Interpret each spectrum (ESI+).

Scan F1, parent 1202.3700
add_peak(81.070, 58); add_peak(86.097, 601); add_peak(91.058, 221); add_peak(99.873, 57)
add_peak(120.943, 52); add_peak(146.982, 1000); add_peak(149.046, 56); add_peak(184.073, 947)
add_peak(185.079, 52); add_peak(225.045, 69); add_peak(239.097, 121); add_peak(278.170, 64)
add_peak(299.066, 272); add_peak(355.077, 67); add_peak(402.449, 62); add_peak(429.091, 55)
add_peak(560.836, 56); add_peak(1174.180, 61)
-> By mass alone: 86.097 C5H12N+, 81.070 C6H9+. RT = 7.0 min

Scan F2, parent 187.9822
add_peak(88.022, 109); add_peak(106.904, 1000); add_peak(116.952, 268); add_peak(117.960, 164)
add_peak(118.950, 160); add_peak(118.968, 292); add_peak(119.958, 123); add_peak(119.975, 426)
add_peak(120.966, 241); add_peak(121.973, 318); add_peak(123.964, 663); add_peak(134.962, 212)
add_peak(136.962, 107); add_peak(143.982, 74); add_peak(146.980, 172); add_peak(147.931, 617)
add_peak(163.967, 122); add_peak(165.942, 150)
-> Reads as inorganic or metal-containing ion. RT = 6.3 min

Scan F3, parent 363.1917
add_peak(57.070, 123) C4H9+; add_peak(120.081, 1000) C8H10N+; add_peak(121.085, 72); add_peak(149.025, 75)
add_peak(180.102, 361) C10H14NO2+; add_peak(181.107, 38)
-> C19H27N2O5+; most likely C19H26N2O5 as [M+H]+. No structure assigned. RT = 4.5 min

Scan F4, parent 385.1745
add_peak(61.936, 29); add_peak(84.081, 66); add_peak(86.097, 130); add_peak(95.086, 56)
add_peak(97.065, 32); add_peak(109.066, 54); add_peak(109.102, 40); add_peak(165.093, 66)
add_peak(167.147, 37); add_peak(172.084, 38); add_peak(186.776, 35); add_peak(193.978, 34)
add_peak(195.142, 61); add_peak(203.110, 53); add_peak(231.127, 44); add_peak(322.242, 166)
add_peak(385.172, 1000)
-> Tentative composition C19H26N2NaO5+. Another ion of the same compound would help confirm this. RT = 4.5 min

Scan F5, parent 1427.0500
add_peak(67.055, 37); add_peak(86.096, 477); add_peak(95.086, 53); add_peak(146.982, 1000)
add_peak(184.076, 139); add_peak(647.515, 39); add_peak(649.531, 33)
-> By mass alone: 95.086 C7H11+, 86.096 C5H12N+. RT = 6.0 min

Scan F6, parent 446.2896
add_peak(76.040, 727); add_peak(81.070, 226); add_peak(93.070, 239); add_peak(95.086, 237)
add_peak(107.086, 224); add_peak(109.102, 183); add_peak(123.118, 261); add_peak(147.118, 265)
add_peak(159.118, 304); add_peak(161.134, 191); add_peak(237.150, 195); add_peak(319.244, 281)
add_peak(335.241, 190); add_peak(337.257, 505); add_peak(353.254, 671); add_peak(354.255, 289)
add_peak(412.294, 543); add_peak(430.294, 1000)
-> Tentative composition C26H40NO5+. RT = 3.7 min

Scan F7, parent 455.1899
add_peak(56.920, 33); add_peak(60.056, 30); add_peak(70.066, 38); add_peak(86.097, 46)
add_peak(110.072, 58); add_peak(112.088, 44); add_peak(127.832, 36); add_peak(130.066, 71)
add_peak(156.078, 53); add_peak(157.109, 38); add_peak(158.094, 35); add_peak(159.092, 291)
add_peak(239.089, 1000) C10H16NaO5+; add_peak(240.095, 158); add_peak(407.254, 48)
-> Tentatively Lactone G (AA-DEG), O=C1CCCCC(=O)OCCOCCO1 (C10H16O5, [2M+Na]+). Another ion of the same compound would help confirm this. RT = 2.2 min

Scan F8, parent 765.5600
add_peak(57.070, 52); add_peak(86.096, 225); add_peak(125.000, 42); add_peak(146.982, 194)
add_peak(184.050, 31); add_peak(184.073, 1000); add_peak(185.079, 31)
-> By mass alone: 86.096 C5H12N+, 57.070 C4H9+. RT = 6.1 min

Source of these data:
Species: Homo sapiens
Acquired on: Q Exactive
Preparation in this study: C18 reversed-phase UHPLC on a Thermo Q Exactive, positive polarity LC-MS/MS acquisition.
Material: blood plasma
Method: C18 RP-UHPLC, positive mode, Q Exactive
Study: ONR HumanStudy
MassIVE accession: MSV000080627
